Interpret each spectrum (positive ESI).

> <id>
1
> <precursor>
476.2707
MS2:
327.199;100
89.061;42 C4H9O2+
476.267;39 precursor
328.205;37 C12H30N3O7+
461.216;33
133.084;19
403.281;10
283.099;10
350.210;8
215.072;8
242.073;8
194.081;8 C10H12NO3+
116.072;7
379.228;7
181.149;7
87.044;7 C4H7O2+
256.124;7 C6H18N5O6+
327.079;6
135.052;6
365.145;6
125.059;6 C7H9O2+
135.015;6
173.087;6
177.112;6
191.070;6 C11H11O3+
246.091;6 C17H12NO+
377.118;6
379.139;6
Best ion formula, uncertain: C20H38N5O8+. The call may need more than this one scan. Eluted at 143 s.

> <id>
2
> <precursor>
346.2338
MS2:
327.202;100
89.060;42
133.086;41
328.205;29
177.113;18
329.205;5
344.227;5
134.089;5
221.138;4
Low-mass fragments fit 89.060 C4H9O2+. Often a marker: 89.060 (polyethylene glycol unit); isomers are possible. Formula: undetermined. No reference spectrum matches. Eluted at 142 s.

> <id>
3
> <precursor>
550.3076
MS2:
371.229;100
550.302;61 precursor
89.060;19 C4H9O2+
133.088;18
372.225;11
467.248;10 C21H39O11+ (CH9NO3 lost)
371.178;8
531.211;7
393.209;5
231.120;5
329.198;4
409.177;4
85.032;4
548.212;4
373.255;4
229.071;4 C10H13O6+
429.162;4
440.196;4
508.082;4
Composition C22H48NO14+; not identified further. Class: Organooxygen compounds. This scan alone may not settle the call. Eluted at 143 s.

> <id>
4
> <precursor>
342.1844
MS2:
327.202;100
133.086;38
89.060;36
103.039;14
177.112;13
Likely magnesium adduct ion: MgC18H28N3S+. Eluted at 142 s.

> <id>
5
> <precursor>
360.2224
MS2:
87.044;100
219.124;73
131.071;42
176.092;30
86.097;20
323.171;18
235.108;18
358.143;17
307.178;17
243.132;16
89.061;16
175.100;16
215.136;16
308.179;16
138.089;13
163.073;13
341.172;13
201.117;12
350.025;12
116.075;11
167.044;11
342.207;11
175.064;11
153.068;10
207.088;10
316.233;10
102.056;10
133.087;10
Mass differences fit CO2 to 316.233. Low-mass fragments fit 131.071 C6H11O3+, 87.044 C4H7O2+, 86.097 C5H12N+. Often a marker: 86.097 (leucine or isoleucine immonium); isomers are possible. Formula: undetermined. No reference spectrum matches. Eluted at 134 s.

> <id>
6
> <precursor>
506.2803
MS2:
327.203;100 C17H29NO5+•
89.060;20 C4H9O2+
328.204;17
134.088;12
393.214;10
327.163;9 C13H27O9+
137.055;9
196.048;9
133.090;8
192.064;8 C10H10NO3+
322.015;8
271.133;7 C17H19O3+
389.162;7
503.139;7
425.230;6
215.134;6
489.177;6
504.145;6
327.265;6
384.139;6
389.108;6
382.010;6
428.937;6
218.097;5 C16H12N+
349.104;5
110.072;5
243.108;5 C8H19O8+
265.152;5
Composition C20H44NO13+; not identified further. Class: Organooxygen compounds. This scan alone may not settle the call. Eluted at 135 s.

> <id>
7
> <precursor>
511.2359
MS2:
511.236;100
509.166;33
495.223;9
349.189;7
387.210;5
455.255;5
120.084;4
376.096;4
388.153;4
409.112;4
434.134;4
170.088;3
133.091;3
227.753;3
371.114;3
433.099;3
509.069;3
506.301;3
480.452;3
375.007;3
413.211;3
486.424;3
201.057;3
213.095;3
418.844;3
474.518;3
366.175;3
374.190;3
Best ion formula, uncertain: C20H40NaO13+. Another ion of the same compound would help confirm this. Eluted at 136 s.

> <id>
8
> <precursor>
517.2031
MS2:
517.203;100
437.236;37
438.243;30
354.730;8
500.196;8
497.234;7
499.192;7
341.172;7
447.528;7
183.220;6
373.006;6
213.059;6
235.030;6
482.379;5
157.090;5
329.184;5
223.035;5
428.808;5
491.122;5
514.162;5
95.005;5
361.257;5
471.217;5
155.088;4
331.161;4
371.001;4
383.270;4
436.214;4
Mass differences fit H2O to 499.192, HPO3 to 437.236, C6H8O6 to 341.172. Formula: undetermined. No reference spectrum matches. Eluted at 138 s.

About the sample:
Source: Homo sapiens
MS platform: maXis impact HD
Study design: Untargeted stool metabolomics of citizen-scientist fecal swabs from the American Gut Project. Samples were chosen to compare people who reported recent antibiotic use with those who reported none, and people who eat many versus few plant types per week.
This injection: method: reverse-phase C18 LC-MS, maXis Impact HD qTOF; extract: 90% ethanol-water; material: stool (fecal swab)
Dataset: American Gut Phase 1 - Metabolomics
Tags: human, stool, fecal, metabolome
MassIVE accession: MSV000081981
